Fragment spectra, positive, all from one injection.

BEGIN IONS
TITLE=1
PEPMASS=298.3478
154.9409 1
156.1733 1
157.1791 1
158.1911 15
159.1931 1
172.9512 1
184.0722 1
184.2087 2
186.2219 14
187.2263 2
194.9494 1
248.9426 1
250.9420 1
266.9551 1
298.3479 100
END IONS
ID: The ion is C20H44N+. Likely class: Organonitrogen compounds. A better scan would help confirm this. Eluted at 6.7 min.
Fragment ions: 158.1911 C10H24N+ | 186.2219 C12H28N+ | 298.3479 precursor

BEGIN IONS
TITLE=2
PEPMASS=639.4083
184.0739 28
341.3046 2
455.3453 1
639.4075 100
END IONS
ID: Tentatively the lipid PC 23:1;O2 (C31H60NO10P, [M+H]+). What was isolated is the M+1 isotope of that ion. Eluted at 7.1 min.

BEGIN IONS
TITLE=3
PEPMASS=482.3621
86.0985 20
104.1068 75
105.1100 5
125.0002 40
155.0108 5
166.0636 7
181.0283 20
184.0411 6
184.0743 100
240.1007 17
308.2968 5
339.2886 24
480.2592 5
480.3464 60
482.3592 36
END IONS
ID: Likely the lipid LPC O-16:0 (C24H52NO6P, [M+H]+). Eluted at 6.7 min.
Fragment ions: 104.1068 C5H14NO+ | 125.0002 C2H6O4P+ | 155.0108 C3H8O5P+ | 166.0636 C5H13NO3P+ | 184.0743 C5H15NO4P+ | 240.1007 C8H19NO5P+ | 482.3592 precursor

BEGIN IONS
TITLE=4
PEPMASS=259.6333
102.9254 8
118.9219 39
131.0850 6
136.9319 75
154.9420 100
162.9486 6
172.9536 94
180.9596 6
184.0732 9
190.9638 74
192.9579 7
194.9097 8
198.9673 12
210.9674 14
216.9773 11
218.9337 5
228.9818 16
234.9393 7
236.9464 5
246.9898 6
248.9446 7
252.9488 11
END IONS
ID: Likely inorganic or metal-containing ion. Eluted at 6.6 min.

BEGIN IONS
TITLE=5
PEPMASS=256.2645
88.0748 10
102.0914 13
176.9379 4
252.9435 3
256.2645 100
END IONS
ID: Likely formula C16H33NO ([M+H]+, ion C16H34NO+). Eluted at 7.7 min.

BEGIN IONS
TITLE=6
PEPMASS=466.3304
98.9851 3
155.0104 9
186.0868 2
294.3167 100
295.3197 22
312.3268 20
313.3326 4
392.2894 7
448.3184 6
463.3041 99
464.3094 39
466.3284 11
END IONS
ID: The ion is C23H49NO6P+. A better scan would help confirm this. Eluted at 7.2 min.

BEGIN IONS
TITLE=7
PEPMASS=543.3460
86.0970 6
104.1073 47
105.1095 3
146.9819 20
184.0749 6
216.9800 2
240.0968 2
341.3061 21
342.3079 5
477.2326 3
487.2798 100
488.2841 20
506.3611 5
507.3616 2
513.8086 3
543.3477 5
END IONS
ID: Small ions: 104.1073 C5H14NO+, 86.0970 C5H12N+. Often a marker: 104.1073 (choline); isomers are possible. Eluted at 7.0 min.

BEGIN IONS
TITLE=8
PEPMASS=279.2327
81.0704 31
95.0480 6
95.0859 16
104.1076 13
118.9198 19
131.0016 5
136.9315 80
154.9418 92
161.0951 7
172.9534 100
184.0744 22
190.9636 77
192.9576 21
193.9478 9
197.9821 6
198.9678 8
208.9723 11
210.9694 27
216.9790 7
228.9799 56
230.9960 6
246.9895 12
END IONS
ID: Likely inorganic or metal-containing ion. Eluted at 6.5 min.

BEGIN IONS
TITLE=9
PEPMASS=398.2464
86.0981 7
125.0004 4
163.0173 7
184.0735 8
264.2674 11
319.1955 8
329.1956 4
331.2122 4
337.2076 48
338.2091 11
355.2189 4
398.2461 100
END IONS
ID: The ion is C26H33NNaO+. Another ion of the same compound would help confirm this. Eluted at 7.5 min.

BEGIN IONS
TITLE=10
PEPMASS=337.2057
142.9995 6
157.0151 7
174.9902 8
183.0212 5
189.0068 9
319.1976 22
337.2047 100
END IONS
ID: Best ion formula, uncertain: C19H30ClN2O+. A better scan would help confirm this. Eluted at 8.0 min.

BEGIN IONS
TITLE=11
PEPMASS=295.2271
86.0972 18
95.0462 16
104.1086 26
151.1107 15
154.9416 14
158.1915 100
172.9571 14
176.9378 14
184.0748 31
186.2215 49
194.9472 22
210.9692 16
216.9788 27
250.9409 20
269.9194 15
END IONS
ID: Small ions: 158.1915 C10H24N+, 86.0972 C5H12N+. Eluted at 6.8 min.

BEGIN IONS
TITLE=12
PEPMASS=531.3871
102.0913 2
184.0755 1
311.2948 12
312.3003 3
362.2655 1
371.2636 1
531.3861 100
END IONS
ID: Likely formula C27H56O8 ([M+Na]+, ion C27H56NaO8+). Likely class: Organooxygen compounds. Another ion of the same compound would help confirm this. Eluted at 7.5 min.
Fragment ions: 311.2948 C20H39O2+ | 531.3861 precursor

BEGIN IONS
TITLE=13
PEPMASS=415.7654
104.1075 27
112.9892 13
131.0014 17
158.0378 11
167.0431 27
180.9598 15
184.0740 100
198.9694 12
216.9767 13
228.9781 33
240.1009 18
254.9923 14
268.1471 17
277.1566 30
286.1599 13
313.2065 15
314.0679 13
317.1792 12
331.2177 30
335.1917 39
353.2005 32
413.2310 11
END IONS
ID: Small ions: 104.1075 C5H14NO+. Often a marker: 104.1075 (choline); isomers are possible. Eluted at 6.5 min.

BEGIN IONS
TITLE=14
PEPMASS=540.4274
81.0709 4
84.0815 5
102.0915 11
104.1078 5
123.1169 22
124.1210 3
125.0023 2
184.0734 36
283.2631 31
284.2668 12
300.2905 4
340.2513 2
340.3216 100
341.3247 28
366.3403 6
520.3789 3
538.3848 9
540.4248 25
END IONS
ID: Small ions: 123.1169 C9H15+, 102.0915 C5H12NO+. Eluted at 7.3 min.

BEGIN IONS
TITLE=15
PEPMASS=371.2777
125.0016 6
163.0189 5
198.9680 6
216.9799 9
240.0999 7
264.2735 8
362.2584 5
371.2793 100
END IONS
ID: Best ion formula, uncertain: C24H36NO2+. What was isolated is the M+1 isotope of that ion. Eluted at 6.9 min.

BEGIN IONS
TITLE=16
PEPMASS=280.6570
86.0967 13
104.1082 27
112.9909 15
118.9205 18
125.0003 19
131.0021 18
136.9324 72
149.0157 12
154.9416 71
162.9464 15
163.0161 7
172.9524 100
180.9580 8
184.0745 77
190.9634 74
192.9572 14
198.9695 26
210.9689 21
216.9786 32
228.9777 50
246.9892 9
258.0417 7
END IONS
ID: Likely inorganic or metal-containing ion. A better scan would help confirm this. Eluted at 6.6 min.

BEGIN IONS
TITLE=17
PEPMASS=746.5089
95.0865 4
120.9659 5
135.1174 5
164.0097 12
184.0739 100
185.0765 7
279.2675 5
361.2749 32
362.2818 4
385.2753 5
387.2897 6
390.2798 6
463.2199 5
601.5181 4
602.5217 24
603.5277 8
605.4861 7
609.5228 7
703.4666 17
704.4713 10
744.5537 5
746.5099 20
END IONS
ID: Best ion formula, uncertain: C41H74NNaO7P+. Eluted at 8.6 min.
Fragment ions: 135.1174 C10H15+ | 164.0097 C2H8NNaO4P+ | 279.2675 C17H36NaO+ | 361.2749 C23H37O3+ | 385.2753 C25H37O3+ | 601.5181 C37H70NaO4+ | 609.5228 C39H70NaO3+ | 703.4666 C39H69NaO7P+ (C2H5N lost) | 746.5099 precursor

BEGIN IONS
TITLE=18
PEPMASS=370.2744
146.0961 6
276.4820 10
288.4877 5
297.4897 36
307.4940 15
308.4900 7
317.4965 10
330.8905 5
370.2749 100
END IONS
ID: Best ion formula, uncertain: C24H36NO2+. A better scan would help confirm this. Eluted at 6.8 min.

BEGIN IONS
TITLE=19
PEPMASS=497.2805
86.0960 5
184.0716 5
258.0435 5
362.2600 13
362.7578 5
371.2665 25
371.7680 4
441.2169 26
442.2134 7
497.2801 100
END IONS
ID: [M+H]+ of C24H40N4O5S; best candidate, uncertain: Cc1c(C)c(S(=O)(=O)NC(N)=NCCCC(N)C(=O)OC(C)(C)C)c(C)c2c1OC(C)(C)CC2. A better scan would help confirm this. Eluted at 7.7 min.
Ranked candidates for C24H40N4O5S [M+H]+: Cc1c(C)c(S(=O)(=O)NC(N)=NCCCC(N)C(=O)OC(C)(C)C)c(C)c2c1OC(C)(C)CC2 0.53 | something else 0.47
Fragment ions: 86.0960 C5H12N+ | 184.0716 C7H10N3O3+ | 258.0435 C10H12NO5S+ | 371.2665 C18H35N4O4+ | 441.2169 C20H33N4O5S+ (C4H8 lost) | 497.2801 precursor

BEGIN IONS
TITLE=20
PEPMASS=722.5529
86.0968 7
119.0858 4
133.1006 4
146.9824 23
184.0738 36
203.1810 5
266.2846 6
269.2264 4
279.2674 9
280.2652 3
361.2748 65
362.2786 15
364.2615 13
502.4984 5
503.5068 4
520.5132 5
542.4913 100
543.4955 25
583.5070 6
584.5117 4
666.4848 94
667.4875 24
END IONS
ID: Precursor loses C6H12O6 to 542.4913. Small ions: 86.0968 C5H12N+. Eluted at 8.2 min.

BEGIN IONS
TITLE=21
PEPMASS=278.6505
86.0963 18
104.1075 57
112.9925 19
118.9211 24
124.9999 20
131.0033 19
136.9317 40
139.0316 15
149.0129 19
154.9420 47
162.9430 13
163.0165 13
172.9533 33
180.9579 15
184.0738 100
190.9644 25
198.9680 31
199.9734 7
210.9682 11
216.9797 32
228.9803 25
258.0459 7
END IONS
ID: Likely inorganic or metal-containing ion. A better scan would help confirm this. Eluted at 7.0 min.

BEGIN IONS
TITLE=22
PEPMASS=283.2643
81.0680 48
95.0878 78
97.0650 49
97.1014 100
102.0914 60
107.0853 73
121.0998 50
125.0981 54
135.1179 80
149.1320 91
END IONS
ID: Likely formula C18H34O2 ([M+H]+, ion C18H35O2+). Eluted at 8.4 min.

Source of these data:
Species: Mus musculus
Acquired on: impact
Preparation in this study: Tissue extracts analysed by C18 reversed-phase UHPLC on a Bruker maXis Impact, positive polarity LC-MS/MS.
Run details: method: C18 RP-UHPLC positive maXis Impact; material: vagina
